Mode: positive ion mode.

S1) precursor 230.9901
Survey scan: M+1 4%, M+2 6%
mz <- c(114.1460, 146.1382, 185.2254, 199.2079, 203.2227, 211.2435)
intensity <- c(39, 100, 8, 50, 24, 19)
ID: Ion formula probably C6H8KO7+. This ion alone may not settle the call. Much of the strong signal is not assigned to this ion. Elutes at 498 s. Energy setting: 35.

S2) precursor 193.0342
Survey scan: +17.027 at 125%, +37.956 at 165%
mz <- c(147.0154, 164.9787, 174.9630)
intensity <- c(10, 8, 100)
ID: Ion formula probably C6H9O7+. This scan alone may not settle the call. Much of the strong signal is not assigned to this ion. Elutes at 498 s. Energy setting: 35.

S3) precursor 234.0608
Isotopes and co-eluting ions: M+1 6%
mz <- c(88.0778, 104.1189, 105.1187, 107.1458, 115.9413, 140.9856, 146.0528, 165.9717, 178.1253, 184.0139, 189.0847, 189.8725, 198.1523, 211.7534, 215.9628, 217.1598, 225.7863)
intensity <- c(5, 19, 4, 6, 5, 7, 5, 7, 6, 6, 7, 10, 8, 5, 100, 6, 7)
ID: Ion formula probably C8H12NO7+. This ion alone may not settle the call. Much of the strong signal is not assigned to this ion. Elutes at 494 s. Energy setting: 35.

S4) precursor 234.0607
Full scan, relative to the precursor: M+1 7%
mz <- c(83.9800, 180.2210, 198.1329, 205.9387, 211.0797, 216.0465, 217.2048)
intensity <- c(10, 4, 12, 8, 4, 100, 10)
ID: Ion formula probably C8H12NO7+. This ion alone may not settle the call. Elutes at 608 s. Energy setting: 35.

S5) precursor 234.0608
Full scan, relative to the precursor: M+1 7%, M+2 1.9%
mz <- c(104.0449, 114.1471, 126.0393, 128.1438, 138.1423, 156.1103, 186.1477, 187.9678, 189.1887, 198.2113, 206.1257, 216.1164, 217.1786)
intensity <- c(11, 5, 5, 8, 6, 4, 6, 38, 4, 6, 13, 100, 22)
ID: Ion formula probably C8H12NO7+. This ion alone may not settle the call. Much of the strong signal is not assigned to this ion. Elutes at 496 s. Energy setting: 35.

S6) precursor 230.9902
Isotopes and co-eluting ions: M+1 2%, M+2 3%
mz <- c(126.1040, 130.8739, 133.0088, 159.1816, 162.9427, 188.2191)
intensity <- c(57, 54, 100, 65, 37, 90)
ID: Ion formula probably C6H8KO7+. This ion alone may not settle the call. Much of the strong signal is not assigned to this ion. Elutes at 496 s. Energy setting: 35.

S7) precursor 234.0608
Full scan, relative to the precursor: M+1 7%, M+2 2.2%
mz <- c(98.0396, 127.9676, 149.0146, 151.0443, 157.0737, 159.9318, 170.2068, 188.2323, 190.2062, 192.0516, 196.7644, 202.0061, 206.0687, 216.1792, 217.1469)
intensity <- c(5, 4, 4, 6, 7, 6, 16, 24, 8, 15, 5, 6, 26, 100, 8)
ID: Ion formula probably C8H12NO7+. This ion alone may not settle the call. Much of the strong signal is not assigned to this ion. Elutes at 498 s. Energy setting: 35.

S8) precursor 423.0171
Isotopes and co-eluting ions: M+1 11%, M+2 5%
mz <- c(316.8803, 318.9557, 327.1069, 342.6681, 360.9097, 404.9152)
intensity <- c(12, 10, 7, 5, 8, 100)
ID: Likely inorganic or metal-containing ion. (p = 0.65). Elutes at 500 s. Energy setting: 35.

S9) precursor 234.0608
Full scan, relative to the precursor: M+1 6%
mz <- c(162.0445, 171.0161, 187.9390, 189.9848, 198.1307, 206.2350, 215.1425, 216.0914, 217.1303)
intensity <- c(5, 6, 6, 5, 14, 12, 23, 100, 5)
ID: Ion formula probably C8H12NO7+. This ion alone may not settle the call. Much of the strong signal is not assigned to this ion. Elutes at 614 s. Energy setting: 35.

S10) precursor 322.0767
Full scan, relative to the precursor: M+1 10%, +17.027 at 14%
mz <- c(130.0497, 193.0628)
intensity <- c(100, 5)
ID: Ion formula probably C11H16NO10+. (p = 0.57). Elutes at 564 s. Energy setting: 35.
Assigned peaks: 130.0497: C5H8NO3+

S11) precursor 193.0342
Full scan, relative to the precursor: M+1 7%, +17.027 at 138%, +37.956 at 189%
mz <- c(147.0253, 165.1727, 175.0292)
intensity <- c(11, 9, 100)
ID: Ion formula probably C6H9O7+. Much of the strong signal is not assigned to this ion. Elutes at 493 s. Energy setting: 35.

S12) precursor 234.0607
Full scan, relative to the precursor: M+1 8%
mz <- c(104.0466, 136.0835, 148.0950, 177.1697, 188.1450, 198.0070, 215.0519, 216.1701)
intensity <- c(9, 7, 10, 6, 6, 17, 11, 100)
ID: Ion formula probably C8H12NO7+. This ion alone may not settle the call. Much of the strong signal is not assigned to this ion. Elutes at 610 s. Energy setting: 35.

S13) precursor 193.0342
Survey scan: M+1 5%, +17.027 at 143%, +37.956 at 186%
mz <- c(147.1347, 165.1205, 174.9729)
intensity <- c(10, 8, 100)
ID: Ion formula probably C6H9O7+. This scan alone may not settle the call. Much of the strong signal is not assigned to this ion. Elutes at 500 s. Energy setting: 35.

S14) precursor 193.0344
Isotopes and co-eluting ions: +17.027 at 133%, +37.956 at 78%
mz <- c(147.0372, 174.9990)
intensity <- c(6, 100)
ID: The ion is C6H9O7+. This scan alone may not settle the call. Much of the strong signal is not assigned to this ion. Elutes at 607 s. Energy setting: 35.

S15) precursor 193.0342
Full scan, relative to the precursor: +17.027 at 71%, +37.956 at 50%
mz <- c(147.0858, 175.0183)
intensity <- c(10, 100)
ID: The ion is C6H9O7+. This scan alone may not settle the call. Much of the strong signal is not assigned to this ion. Elutes at 613 s. Energy setting: 35.

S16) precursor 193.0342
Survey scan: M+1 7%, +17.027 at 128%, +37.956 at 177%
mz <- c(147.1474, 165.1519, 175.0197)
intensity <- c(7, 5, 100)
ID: Ion formula probably C6H9O7+. This scan alone may not settle the call. Elutes at 495 s. Energy setting: 35.

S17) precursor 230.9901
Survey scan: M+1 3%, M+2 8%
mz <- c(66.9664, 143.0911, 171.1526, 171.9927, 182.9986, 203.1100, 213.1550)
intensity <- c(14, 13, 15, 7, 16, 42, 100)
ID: Ion formula probably C6H8KO7+. This ion alone may not settle the call. Much of the strong signal is not assigned to this ion. Elutes at 494 s. Energy setting: 35.

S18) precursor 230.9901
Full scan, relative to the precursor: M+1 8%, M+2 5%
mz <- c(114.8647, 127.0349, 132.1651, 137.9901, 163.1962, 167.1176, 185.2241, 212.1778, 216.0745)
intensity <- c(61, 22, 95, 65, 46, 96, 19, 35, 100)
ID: Ion formula probably C6H8KO7+. This ion alone may not settle the call. Much of the strong signal is not assigned to this ion. Elutes at 493 s. Energy setting: 35.

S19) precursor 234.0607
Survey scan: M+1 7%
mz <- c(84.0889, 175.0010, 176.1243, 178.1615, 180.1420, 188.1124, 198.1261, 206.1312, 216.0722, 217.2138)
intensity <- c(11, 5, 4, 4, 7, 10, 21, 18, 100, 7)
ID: Ion formula probably C8H12NO7+. This ion alone may not settle the call. Much of the strong signal is not assigned to this ion. Elutes at 612 s. Energy setting: 35.

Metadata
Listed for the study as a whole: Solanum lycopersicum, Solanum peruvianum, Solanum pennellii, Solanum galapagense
Instrument: LTQ-FT (Thermo Fisher Scientific)
Run details: cultivar: LA1589; tissue: fruit; organism: Solanum pimpinellifolium
Project: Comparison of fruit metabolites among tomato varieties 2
